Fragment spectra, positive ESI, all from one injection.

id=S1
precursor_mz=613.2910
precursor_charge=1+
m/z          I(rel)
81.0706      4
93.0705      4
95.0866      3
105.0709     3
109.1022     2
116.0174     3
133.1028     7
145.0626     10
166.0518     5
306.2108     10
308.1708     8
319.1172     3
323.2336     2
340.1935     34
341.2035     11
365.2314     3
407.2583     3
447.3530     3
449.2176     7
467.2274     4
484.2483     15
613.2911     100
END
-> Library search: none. Formula: undetermined. Mass differences fit C5H7NO3 to 484.2483. Fragments with one fitting formula: 93.0705 C7H9+, 81.0706 C6H9+. RT 3.6 min.

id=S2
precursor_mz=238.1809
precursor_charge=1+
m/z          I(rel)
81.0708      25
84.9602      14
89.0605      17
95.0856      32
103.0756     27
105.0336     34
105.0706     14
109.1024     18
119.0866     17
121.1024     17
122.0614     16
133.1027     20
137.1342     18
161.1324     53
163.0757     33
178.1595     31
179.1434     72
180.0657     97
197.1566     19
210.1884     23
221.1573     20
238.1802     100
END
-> Ion C14H24NO2+, likely [M+H]+ of C14H23NO2; structure open. This scan alone may not settle the call. Estimated probability 0.71. RT 3.8 min.
Peaks:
81.0708 C6H9+ (C8H15NO2 lost)
95.0856 C7H11+ (C7H13NO2 lost)
103.0756 C5H11O2+ (C9H13N lost)
105.0336 C7H5O+ (C7H19NO lost)
105.0706 C8H9+ (C6H15NO2 lost)
119.0866 C9H11+ (C5H13NO2 lost)
161.1324 C12H17+ (C2H7NO2 lost)
178.1595 C12H20N+ (C2H4O2 lost)
179.1434 C12H19O+ (C2H5NO lost)
238.1802 C14H24NO2+ (precursor)

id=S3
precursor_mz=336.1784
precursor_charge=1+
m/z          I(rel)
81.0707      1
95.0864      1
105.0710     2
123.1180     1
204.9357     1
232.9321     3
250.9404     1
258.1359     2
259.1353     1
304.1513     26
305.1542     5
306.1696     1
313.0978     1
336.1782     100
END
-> Tentative composition C16H27NNaO5+. Estimated probability 0.62. RT 3.7 min.
Peaks:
81.0707 C6H9+
304.1513 C15H23NNaO4+ (CH4O lost)
336.1782 C16H27NNaO5+ (precursor)

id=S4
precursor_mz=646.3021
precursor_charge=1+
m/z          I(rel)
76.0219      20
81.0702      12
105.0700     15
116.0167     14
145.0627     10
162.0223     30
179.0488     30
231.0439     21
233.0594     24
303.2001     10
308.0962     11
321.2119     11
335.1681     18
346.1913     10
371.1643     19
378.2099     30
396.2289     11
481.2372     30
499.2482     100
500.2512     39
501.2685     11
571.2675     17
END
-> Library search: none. Formula: undetermined. Fragments with one fitting formula: 105.0700 C8H9+, 81.0702 C6H9+. RT 3.7 min.

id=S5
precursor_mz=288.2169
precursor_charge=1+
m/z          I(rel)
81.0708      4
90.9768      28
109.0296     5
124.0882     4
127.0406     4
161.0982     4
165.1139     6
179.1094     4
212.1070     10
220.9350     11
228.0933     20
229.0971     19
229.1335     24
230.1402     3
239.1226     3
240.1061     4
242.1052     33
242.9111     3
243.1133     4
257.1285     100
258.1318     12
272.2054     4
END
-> Tentative composition C15H30NO4+. This spectrum alone may not be enough to confirm it. Some main peaks are unassigned, so the spectrum may be mixed. RT 3.6 min.

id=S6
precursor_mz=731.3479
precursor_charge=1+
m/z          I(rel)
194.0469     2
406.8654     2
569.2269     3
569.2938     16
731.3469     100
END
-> Ion C33H56NaO16+, likely [M+Na]+ of C33H56O16; structure open. Another ion of the same compound would help confirm this. Estimated probability 0.76. RT 3.6 min.
Peaks:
569.2938 C27H46NaO11+ (C6H10O5 lost)
731.3469 C33H56NaO16+ (precursor)

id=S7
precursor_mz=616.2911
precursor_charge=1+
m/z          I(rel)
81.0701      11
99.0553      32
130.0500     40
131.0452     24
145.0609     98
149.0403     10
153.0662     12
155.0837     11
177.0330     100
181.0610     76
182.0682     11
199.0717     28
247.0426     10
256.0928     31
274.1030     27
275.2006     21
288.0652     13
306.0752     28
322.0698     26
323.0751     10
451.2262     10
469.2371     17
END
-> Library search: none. Formula: undetermined. Fragments with one fitting formula: 153.0662 C7H9N2O2+, 145.0609 C5H9N2O3+, 130.0500 C5H8NO3+, 99.0553 C4H7N2O+, 81.0701 C6H9+. RT 3.6 min.

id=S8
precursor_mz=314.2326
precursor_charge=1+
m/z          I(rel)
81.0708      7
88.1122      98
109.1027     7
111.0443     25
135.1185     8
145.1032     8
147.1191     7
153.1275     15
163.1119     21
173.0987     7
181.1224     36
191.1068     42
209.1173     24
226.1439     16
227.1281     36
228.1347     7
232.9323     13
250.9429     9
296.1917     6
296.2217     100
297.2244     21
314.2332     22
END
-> Tentative composition C17H32NO4+. Estimated probability 0.81. RT 3.8 min.
Peaks:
81.0708 C6H9+
88.1122 C5H14N+
111.0443 C6H7O2+
153.1275 C10H17O+ (C7H15NO3 lost)
163.1119 C11H15O+ (C6H17NO3 lost)
181.1224 C11H17O2+ (C6H15NO2 lost)
226.1439 C12H20NO3+ (C5H12O lost)
227.1281 C12H19O4+ (C5H13N lost)
296.2217 C17H30NO3+ (H2O lost)
314.2332 C17H32NO4+ (precursor)

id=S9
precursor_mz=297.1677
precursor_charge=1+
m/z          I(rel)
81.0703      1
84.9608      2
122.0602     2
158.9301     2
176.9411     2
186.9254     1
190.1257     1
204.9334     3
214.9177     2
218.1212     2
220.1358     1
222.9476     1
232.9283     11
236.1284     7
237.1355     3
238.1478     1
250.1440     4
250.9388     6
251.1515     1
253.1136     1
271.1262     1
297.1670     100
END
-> Likely inorganic or metal-containing ion. This scan alone may not settle the call. Estimated probability 0.78. RT 3.8 min.

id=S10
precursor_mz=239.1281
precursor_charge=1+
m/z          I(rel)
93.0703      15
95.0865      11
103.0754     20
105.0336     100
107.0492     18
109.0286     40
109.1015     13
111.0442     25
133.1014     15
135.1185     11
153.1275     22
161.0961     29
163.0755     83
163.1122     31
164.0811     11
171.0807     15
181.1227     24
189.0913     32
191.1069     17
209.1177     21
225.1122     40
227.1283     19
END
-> Ion C13H19O4+, likely [M+H]+ of C13H18O4; structure open. Estimated probability 0.76. RT 3.7 min.
Peaks:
93.0703 C7H9+ (C6H10O4 lost)
95.0865 C7H11+ (C6H8O4 lost)
103.0754 C5H11O2+ (C8H8O2 lost)
105.0336 C7H5O+ (C6H14O3 lost)
107.0492 C7H7O+ (C6H12O3 lost)
109.0286 C6H5O2+ (C7H14O2 lost)
109.1015 C8H13+ (C5H6O4 lost)
111.0442 C6H7O2+ (C7H12O2 lost)
133.1014 C10H13+ (C3H6O4 lost)
153.1275 C10H17O+ (C3H2O3 lost)
161.0961 C11H13O+ (C2H6O3 lost)
163.0755 C10H11O2+ (C3H8O2 lost)
163.1122 C11H15O+ (C2H4O3 lost)
171.0807 C12H11O+ (CH8O3 lost)
181.1227 C11H17O2+ (C2H2O2 lost)
189.0913 C12H13O2+ (CH6O2 lost)
191.1069 C12H15O2+ (CH4O2 lost)
209.1177 C12H17O3+ (CH2O lost)
225.1122 C12H17O4+ (CH2 lost)

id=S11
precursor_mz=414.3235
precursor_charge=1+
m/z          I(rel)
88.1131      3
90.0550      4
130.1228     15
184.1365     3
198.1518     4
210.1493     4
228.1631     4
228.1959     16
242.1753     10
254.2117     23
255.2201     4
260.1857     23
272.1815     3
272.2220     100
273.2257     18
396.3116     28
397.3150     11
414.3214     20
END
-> Tentative composition C23H44NO5+. This scan alone may not settle the call. Estimated probability 0.56. RT 3.7 min.
Peaks:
90.0550 C3H8NO2+
130.1228 C7H16NO+
210.1493 C12H20NO2+
228.1959 C13H26NO2+ (C10H18O3 lost)
242.1753 C13H24NO3+ (C10H20O2 lost)
254.2117 C15H28NO2+ (C8H16O3 lost)
260.1857 C13H26NO4+ (C10H18O lost)
272.2220 C15H30NO3+ (C8H14O2 lost)
396.3116 C23H42NO4+ (H2O lost)
414.3214 C23H44NO5+ (precursor)

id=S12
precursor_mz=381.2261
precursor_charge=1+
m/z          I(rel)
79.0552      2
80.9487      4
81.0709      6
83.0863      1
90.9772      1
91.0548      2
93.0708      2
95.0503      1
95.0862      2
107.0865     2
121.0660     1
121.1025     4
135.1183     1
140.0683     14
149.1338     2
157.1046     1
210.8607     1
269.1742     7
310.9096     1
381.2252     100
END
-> Tentative composition C21H33O6+. This scan alone may not settle the call. RT 3.6 min.

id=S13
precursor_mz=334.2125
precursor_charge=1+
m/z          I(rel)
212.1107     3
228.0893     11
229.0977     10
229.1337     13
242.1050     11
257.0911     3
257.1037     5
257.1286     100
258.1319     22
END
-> Tentative composition C18H28N3O3+. Estimated probability 0.80. RT 3.6 min.
Peaks:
229.1337 C14H17N2O+ (C4H11NO2 lost)
257.1286 C15H17N2O2+ (C3H11NO lost)

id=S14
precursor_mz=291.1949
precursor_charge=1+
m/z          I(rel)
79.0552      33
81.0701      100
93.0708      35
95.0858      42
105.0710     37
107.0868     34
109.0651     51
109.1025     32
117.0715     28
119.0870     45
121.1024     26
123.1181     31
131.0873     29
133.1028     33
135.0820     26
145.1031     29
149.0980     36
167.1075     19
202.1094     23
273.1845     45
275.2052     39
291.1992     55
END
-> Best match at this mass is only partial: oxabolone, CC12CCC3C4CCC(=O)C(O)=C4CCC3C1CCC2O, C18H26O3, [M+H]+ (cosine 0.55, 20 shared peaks). Formula candidates: C18H27O3+ (score 0.38, explains 25%). Mass differences fit H2O to 273.1845. Fragments with one fitting formula: 167.1075 C10H15O2+, 109.0651 C7H9O+, 95.0858 C7H11+, 81.0701 C6H9+. RT 3.7 min.

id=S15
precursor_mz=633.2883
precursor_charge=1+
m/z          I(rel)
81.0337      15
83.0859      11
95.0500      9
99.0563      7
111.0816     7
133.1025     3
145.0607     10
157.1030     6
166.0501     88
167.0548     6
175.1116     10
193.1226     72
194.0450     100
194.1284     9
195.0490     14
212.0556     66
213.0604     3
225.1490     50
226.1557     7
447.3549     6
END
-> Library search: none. Formula: undetermined. Fragments with one fitting formula: 145.0607 C5H9N2O3+, 83.0859 C6H11+, 81.0337 C5H5O+. RT 3.7 min.

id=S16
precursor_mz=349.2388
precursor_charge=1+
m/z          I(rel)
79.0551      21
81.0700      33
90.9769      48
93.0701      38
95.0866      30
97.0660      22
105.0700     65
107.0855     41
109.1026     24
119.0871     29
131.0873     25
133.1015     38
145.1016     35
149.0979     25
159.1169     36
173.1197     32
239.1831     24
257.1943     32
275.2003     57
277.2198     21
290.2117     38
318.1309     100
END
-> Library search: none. Formula: undetermined. Fragments with one fitting formula: 159.1169 C12H15+, 145.1016 C11H13+, 133.1015 C10H13+, 107.0855 C8H11+, 105.0700 C8H9+, 93.0701 C7H9+, 81.0700 C6H9+. RT 3.8 min.

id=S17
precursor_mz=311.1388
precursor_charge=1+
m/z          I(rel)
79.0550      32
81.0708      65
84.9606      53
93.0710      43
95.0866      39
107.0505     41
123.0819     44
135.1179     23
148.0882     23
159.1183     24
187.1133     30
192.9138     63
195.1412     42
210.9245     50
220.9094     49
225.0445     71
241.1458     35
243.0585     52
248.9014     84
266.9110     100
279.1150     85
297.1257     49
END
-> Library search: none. Formula: undetermined. Fragments with one fitting formula: 79.0550 C6H7+. RT 3.7 min.

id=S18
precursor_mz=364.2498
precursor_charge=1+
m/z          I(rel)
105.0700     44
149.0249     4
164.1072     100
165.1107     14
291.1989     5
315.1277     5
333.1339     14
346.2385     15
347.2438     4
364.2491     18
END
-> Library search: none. Formula candidates: C21H34NO4+ (score 0.78, explains 47%). If C21H34NO4+: main product ions: 346.2385 C21H32NO3+, 164.1072 C10H14NO+, 105.0700 C8H9+. Mass differences fit H2O to 346.2385. RT 3.7 min.

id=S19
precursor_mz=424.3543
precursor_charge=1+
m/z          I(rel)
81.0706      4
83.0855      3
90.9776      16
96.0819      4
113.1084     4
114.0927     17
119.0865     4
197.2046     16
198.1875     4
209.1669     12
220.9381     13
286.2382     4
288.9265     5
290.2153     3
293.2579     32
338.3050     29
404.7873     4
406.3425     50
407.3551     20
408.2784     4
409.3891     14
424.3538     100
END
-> Tentative composition C24H46N3O3+. This scan alone may not settle the call. Estimated probability 0.79. RT 3.7 min.
Peaks:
81.0706 C6H9+
83.0855 C6H11+
113.1084 C6H13N2+
119.0865 C9H11+
286.2382 C16H32NO3+ (C8H14N2 lost)
293.2579 C18H33N2O+ (C6H13NO2 lost)
338.3050 C21H40NO2+ (C3H6N2O lost)
406.3425 C24H44N3O2+ (H2O lost)
424.3538 C24H46N3O3+ (precursor)

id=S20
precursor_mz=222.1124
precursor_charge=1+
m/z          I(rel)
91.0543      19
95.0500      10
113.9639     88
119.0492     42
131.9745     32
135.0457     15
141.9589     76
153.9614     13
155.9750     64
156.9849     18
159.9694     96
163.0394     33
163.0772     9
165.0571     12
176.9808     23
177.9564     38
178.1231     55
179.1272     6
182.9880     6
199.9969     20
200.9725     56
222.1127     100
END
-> Tentative composition C12H16NO3+. This scan alone may not settle the call. Some main peaks are unassigned, so the spectrum may be mixed. RT 3.7 min.

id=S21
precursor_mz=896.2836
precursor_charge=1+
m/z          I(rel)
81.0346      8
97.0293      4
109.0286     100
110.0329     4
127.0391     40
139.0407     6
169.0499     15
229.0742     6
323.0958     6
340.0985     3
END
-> Tentative composition C40H50NO22+. This scan alone may not settle the call. Estimated probability 0.81. RT 3.6 min.
Peaks:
109.0286 C6H5O2+
127.0391 C6H7O3+
169.0499 C8H9O4+

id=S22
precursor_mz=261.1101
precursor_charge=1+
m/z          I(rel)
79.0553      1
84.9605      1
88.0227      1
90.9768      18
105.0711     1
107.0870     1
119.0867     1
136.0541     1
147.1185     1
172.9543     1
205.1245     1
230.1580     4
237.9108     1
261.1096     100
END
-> Likely inorganic or metal-containing ion. Estimated probability 0.80. RT 3.8 min.

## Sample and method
Organism: Zea mays
MS platform: Q-Exactive
Preparation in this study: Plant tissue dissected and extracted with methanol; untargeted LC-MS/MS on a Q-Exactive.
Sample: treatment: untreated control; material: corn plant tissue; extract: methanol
Project: Corn-Bacillus Interaction V
Repository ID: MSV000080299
